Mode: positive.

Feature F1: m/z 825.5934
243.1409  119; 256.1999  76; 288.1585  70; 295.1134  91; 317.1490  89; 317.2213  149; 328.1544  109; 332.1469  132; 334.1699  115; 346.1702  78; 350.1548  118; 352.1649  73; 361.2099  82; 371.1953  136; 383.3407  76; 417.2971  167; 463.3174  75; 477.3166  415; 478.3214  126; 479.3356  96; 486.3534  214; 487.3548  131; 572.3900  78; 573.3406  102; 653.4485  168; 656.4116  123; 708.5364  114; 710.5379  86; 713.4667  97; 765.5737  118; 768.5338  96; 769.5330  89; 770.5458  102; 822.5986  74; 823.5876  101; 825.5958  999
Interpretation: Neutral losses: C4H8 to 769.5330, C2H4O2 to 765.5737. tR 11.6 min.

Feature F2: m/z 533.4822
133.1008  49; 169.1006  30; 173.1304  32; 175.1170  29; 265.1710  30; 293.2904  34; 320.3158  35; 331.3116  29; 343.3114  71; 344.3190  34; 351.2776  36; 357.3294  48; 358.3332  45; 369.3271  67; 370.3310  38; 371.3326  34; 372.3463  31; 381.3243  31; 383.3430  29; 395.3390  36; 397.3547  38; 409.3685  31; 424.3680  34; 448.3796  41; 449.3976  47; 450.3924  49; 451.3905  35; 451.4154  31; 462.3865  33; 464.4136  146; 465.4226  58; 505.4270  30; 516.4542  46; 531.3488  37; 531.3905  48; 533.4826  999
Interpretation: Ranked ion formulas (unconfirmed): C37H61N2+ (score 0.81, explains 55%); C32H61N4O2+ (score 0.09, explains 76%). The first would be C37H60N2 as [M+H]+. If C37H61N2+: assigned ions: 516.4542 C37H58N+, 465.4226 C32H53N2+, 383.3430 C26H43N2+, 381.3243 C26H41N2+, 369.3271 C25H41N2+, 357.3294 C24H41N2+, 351.2776 C24H35N2+, 343.3114 C23H39N2+, 331.3116 C22H39N2+, 265.1710 C18H21N2+, 169.1006 C13H13+, 133.1008 C10H13+. Neutral losses: NH3 to 516.4542, C5H8 to 465.4226. tR 11.8 min.

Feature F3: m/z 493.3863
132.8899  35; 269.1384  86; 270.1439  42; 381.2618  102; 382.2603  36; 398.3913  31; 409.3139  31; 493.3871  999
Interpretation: C28H54NaO5+; most likely C28H54O5 as [M+Na]+. No structure assigned. tR 11.8 min.

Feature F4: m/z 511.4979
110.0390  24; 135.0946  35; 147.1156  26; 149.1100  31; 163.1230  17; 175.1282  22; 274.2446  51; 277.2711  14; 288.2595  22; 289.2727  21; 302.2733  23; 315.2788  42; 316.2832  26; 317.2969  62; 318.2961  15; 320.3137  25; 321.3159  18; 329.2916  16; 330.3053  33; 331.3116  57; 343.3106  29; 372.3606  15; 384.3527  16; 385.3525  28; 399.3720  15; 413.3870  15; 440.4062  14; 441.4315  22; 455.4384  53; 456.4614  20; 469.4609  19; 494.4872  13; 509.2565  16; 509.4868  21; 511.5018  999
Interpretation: Ranked ion formulas (unconfirmed): C35H63N2+ (score 0.22, explains 48%). Neutral losses: C4H8 to 455.4384. Fragments with one fitting formula: 163.1230 C10H15N2+. tR 12.0 min.

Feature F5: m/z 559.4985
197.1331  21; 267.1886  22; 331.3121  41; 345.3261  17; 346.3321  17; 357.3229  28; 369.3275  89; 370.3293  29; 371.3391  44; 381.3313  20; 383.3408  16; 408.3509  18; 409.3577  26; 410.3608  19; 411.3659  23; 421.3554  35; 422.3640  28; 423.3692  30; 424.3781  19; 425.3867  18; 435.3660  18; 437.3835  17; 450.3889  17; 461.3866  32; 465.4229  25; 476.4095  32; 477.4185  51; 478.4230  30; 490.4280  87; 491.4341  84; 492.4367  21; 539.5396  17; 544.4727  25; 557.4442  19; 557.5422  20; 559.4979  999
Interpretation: Neutral losses: C5H8 to 491.4341. tR 12.4 min.

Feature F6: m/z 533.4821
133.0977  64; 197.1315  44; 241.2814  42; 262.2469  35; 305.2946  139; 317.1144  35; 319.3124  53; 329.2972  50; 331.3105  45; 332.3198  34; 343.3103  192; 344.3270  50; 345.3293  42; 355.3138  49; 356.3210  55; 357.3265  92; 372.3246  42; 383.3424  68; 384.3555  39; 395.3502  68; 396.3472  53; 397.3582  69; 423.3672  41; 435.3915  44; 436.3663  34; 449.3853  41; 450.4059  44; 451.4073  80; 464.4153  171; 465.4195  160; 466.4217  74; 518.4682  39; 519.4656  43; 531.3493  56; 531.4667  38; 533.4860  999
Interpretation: Ranked ion formulas (unconfirmed): C37H61N2+ (score 0.45, explains 70%). Neutral losses: C5H8 to 465.4195. tR 12.5 min.

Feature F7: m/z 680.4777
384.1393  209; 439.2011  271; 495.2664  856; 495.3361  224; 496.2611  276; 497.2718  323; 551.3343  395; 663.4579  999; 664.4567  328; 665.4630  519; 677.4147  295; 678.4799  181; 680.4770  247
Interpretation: Best ion formula, uncertain: C42H67NO4P+. Class: Organic phosphoric acids and derivatives. Estimated probability 0.83. tR 12.8 min.
Peak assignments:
  m/z 384.1393 C21H23NO4P+
  m/z 439.2011 C26H32O4P+
  m/z 495.2664 C30H40O4P+ loss of C12H27N
  m/z 496.2611 C29H39NO4P+ loss of C13H28
  m/z 663.4579 C42H64O4P+ loss of NH3
  m/z 680.4770 C42H67NO4P+ precursor

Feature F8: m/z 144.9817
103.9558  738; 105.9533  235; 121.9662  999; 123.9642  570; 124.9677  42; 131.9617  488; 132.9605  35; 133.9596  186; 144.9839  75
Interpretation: Likely inorganic or metal-containing ion. Estimated probability 0.80. tR 12.8 min.

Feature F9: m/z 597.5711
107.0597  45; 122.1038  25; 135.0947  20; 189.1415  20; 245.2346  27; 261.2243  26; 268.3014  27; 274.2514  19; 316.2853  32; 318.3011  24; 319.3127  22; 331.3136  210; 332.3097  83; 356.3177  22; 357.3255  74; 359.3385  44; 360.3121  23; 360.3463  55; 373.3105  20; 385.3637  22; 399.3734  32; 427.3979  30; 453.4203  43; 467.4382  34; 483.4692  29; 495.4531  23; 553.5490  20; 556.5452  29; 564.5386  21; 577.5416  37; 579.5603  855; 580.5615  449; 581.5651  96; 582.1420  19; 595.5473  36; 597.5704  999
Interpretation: Likely inorganic or metal-containing ion. Estimated probability 0.80. tR 13.0 min.

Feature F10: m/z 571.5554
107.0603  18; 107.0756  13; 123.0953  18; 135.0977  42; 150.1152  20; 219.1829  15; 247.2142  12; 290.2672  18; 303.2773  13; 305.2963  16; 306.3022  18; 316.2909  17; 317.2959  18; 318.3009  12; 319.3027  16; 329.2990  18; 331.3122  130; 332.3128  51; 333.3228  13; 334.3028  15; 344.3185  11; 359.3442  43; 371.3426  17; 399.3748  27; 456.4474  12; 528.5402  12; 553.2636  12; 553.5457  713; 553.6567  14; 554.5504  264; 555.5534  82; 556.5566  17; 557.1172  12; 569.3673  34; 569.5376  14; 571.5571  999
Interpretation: Likely inorganic or metal-containing ion. Estimated probability 0.80. tR 13.1 min.

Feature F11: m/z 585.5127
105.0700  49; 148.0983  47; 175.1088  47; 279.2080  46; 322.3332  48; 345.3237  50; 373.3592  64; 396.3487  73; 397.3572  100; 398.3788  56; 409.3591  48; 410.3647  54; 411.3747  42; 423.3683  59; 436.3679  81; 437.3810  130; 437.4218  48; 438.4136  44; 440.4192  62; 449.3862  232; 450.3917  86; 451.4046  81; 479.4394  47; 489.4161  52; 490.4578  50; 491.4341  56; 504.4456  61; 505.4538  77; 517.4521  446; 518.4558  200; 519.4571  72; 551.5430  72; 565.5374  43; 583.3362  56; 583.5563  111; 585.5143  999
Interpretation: Neutral losses: C5H8 to 517.4521. Fragments with one fitting formula: 105.0700 C8H9+. tR 13.3 min.

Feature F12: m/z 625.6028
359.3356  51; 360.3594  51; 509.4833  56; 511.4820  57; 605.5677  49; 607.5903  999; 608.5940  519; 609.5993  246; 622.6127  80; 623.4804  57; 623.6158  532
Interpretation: Likely inorganic or metal-containing ion. Estimated probability 0.80. tR 14.1 min.

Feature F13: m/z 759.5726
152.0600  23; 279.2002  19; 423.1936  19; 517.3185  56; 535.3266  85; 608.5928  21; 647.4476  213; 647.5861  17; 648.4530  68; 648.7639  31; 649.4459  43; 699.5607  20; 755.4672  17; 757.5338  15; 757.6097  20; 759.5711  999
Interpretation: Ranked ion formulas (unconfirmed): C44H80NaO8+ (score 0.12, explains 63%). tR 14.1 min.

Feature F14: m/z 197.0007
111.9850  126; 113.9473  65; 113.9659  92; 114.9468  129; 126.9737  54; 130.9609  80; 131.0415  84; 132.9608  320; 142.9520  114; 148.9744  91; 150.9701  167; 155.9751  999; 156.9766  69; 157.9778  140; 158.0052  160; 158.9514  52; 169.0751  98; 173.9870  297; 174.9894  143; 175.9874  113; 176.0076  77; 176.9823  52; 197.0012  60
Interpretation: Likely inorganic or metal-containing ion. Estimated probability 0.80. tR 14.5 min.

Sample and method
Organism: Tunicata
MS platform: Bruker Maxis qTOF
Preparation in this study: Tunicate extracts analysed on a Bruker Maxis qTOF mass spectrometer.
Method: Bruker Maxis qTOF
Setting: South Africa marine collection
Material: tunicate extract
Study: South African Tunicate Collection
MassIVE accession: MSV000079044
